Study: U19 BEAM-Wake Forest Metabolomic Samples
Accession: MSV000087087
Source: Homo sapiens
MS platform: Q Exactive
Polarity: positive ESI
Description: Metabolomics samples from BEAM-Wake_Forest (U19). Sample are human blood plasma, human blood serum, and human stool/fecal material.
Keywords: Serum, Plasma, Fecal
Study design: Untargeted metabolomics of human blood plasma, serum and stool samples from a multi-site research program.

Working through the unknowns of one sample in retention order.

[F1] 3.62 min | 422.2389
83.0856	37	C6H11+
125.0963	46	C8H13O+
143.0705	46	C7H11O3+
189.1124	50	C9H17O4+
213.1124	74	C11H17O4+
217.1070	70	C10H17O5+
227.1277	100	C12H19O4+ (loss of C7H17NO5)
231.1226	87	C11H19O5+ (loss of C8H17NO4)
245.1383	95	C12H21O5+ (loss of C7H15NO4)
387.2012	50	C19H31O8+ (loss of H2O + NH3)
Identity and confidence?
Best ion formula, uncertain: C19H36NO9+.

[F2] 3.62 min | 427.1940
59.0496	13	C3H7O+
99.0440	16	C5H7O2+
107.0856	9	C8H11+
109.0650	9	C7H9O+
125.0963	13	C8H13O+
127.0756	16	C7H11O2+
165.0911	22	C10H13O2+
183.1019	8	C10H15O3+
267.1206	8	C12H20NaO5+ (loss of C7H12O4)
427.1937	100	precursor
What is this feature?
Ion C19H32NaO9+, likely [M+Na]+ of C19H32O9; structure open. A better scan would help confirm this. Estimated probability 0.77.

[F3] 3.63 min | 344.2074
85.0285	43	C4H5O2+
99.0441	44	C5H7O2+
121.1013	40	C9H13+
123.0806	43	C8H11O+
125.0963	48	C8H13O+
163.1117	48	C11H15O+ (loss of C6H15NO5)
183.1019	100	C10H15O3+ (loss of C7H15NO3)
249.1849	46	C16H25O2+ (loss of CH5NO4)
291.1953	45
327.1803	77	C17H27O6+ (loss of NH3)
What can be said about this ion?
Ion C17H30NO6+, likely [M+NH4]+ of C17H26O6; structure open. Estimated probability 0.76.

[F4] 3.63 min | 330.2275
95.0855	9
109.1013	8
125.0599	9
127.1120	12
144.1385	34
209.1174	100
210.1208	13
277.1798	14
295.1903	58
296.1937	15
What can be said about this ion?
The ion is C17H32NO5+. Some main peaks are unassigned, so the spectrum may be mixed.

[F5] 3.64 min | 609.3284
124.0759	12	C7H10NO+
164.0706	2
180.1021	100	C10H14NO2+
181.1054	11
182.0814	2
303.1702	49	C17H23N2O3+
304.1737	9
317.1494	3
Which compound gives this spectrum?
Best ion formula, uncertain: C33H45N4O7+. Estimated probability 0.87.

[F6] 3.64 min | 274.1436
81.0701	11	C6H9+ (loss of C10H11NO3)
86.0965	16	C5H12N+ (loss of C11H8O3)
93.0699	11	C7H9+ (loss of C9H11NO3)
95.0857	10	C7H11+ (loss of C9H9NO3)
123.0442	15	C7H7O2+ (loss of C9H13NO)
133.1015	10	C10H13+ (loss of C6H7NO3)
144.0447	13	C9H6NO+ (loss of C7H14O2)
161.0599	10	C10H9O2+ (loss of C6H11NO)
189.0550	100	C11H9O3+ (loss of C5H11N)
274.1437	92	precursor
What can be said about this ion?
Ion C16H20NO3+, likely [M+H]+ of C16H19NO3; structure open. A better scan would help confirm this. Estimated probability 0.80.
Possible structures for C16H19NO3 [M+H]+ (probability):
O=C(C=CC=Cc1ccc(O)c(O)c1)N1CCCCC1 0.47
none of these 0.53

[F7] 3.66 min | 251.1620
93.0699	4	C7H9+ (loss of C6H15NaO3)
107.0857	7	C8H11+ (loss of C5H13NaO3)
133.1014	4	C10H13+ (loss of C3H11NaO3)
137.0601	13
146.0967	7
153.0912	4	C9H13O2+ (loss of C4H11NaO)
233.1522	5	C13H22NaO2+ (loss of H2O)
233.1650	4
234.1479	4
251.1619	100	precursor
Best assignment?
Best ion formula, uncertain: C13H24NaO3+. Estimated probability 0.77.

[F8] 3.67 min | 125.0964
55.0547	13	C4H7+ (loss of C4H6O)
79.0544	16	C6H7+ (loss of C2H6O)
81.0700	17	C6H9+ (loss of C2H4O)
83.0493	87	C5H7O+ (loss of C3H6)
84.0445	11
84.9598	100
102.9703	11
107.0856	89	C8H11+ (loss of H2O)
108.0444	19
125.0963	53	precursor
What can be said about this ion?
Ion C8H13O+, likely [M+H]+ of C8H12O; structure open. Estimated probability 0.83.
Possible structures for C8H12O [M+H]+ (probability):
3-propan-2-ylidenecyclopentan-1-one, CC(C)=C1CCC(=O)C1 0.05
3,5-Dimethyl-2-cyclohexen-1-one, CC1=CC(=O)CC(C)C1 0.04
2,4-dimethylcyclohex-2-en-1-one, CC1=CC(C)CCC1=O 0.04
1-(5-methylcyclopenten-1-yl)ethanone, CC(=O)C1=CCCC1C 0.03
2,3-Dimethyl-2-cyclohexen-1-one, CC1=C(C)C(=O)CCC1 0.03
none of these 0.81

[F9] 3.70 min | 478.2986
104.1071	4
125.0963	4
227.1277	3
245.1387	3
380.3311	100	C27H42N+ (loss of H2O4S)
381.3346	31
382.3472	15	C27H44N+ (loss of O4S)
398.3416	37	C27H44NO+ (loss of SO3)
399.3453	12
478.2984	46	precursor
Best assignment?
Best ion formula, uncertain: C27H44NO4S+. Likely class: Steroids and steroid derivatives. Estimated probability 0.63.

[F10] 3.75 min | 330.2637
81.0700	57	C6H9+
95.0855	55	C7H11+
109.1013	73	C8H13+
123.0806	48	C8H11O+
149.0598	56	C9H9O2+ (loss of C9H27NO2)
158.1540	50	C9H20NO+ (loss of C9H16O3)
170.1177	66	C9H16NO2+ (loss of C9H20O2)
188.1284	54	C9H18NO3+ (loss of C9H18O)
209.1175	100
295.1905	57
Identity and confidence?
Ion C18H36NO4+, likely [M+H]+ of C18H35NO4; structure open. Estimated probability 0.72.

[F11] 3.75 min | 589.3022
299.1391	38	C17H19N2O3+
333.1836	32	C21H23N3O+•
346.1914	59	C22H24N3O+
348.2071	65	C22H26N3O+
392.1969	21	C23H26N3O3+ (loss of C10H15NO3)
406.2122	34	C24H28N3O3+ (loss of C9H13NO3)
421.2361	21	C25H31N3O3+•
464.2180	100	C26H30N3O5+ (loss of C7H11NO)
465.2242	71
466.2315	35
Best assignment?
Ion C33H41N4O6+, likely [M+H]+ of C33H40N4O6; structure open. Estimated probability 0.83.
Possible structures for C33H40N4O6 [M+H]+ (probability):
CC=C1C(=CC2=NC(=Cc3[nH]c(CC4NC(=O)C(CC)=C4C)c(C)c3CCC(=O)O)C(CCC(=O)O)=C2C)NC(=O)C1C (in silico) 0.10
none of these 0.90

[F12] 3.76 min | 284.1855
81.0700	68	C6H9+
93.0700	65	C7H9+ (loss of C8H17NO4)
95.0856	87	C7H11+ (loss of C8H15NO4)
99.0441	94	C5H7O2+ (loss of C10H19NO2)
107.0856	75	C8H11+ (loss of C7H15NO4)
111.0806	73	C7H11O+ (loss of C8H15NO3)
127.1120	77	C8H15O+ (loss of C7H11NO3)
163.0754	100
163.1117	76	C11H15O+ (loss of C4H11NO3)
249.1486	76	C15H21O3+ (loss of H2O + NH3)
Which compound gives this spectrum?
Ion C15H26NO4+, likely [M+NH4]+ of C15H22O4; structure open. Estimated probability 0.88.

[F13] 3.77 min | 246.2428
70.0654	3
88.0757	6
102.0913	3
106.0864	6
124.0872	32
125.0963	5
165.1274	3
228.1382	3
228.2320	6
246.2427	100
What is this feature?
Best ion formula, uncertain: C14H32NO2+.

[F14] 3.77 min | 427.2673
59.0496	72	C3H7O+
83.0493	10	C5H7O+
93.0699	9	C7H9+
99.0441	18	C5H7O2+
107.0856	13	C8H11+
109.0649	13	C7H9O+
125.0964	9	C8H13O+
127.0756	17	C7H11O2+
180.1020	11
427.2667	100	precursor
What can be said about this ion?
Likely the lipid MG 18:1;O3 (C21H40O7, [M+Na]+). Another ion of the same compound would help confirm this. Estimated probability 0.75.

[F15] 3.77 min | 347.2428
81.0700	56	C6H9+
93.0700	45	C7H9+
95.0856	61	C7H11+
107.0857	57	C8H11+
109.1013	39	C8H13+
121.1014	58	C9H13+
125.0964	61	C8H13O+
149.0963	39	C10H13O+ (loss of C8H22O5)
275.2007	86	C18H27O2+ (loss of H8O4)
293.2113	100	C18H29O3+ (loss of 3 H2O)
What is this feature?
Ion C18H35O6+, likely [M+H]+ of C18H34O6; structure open. Likely class: Fatty Acyls. Estimated probability 0.95.
Possible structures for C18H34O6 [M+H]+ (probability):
Phloionic acid, O=C(O)CCCCCCCC(O)C(O)CCCCCCCC(=O)O 0.12
none of these 0.88
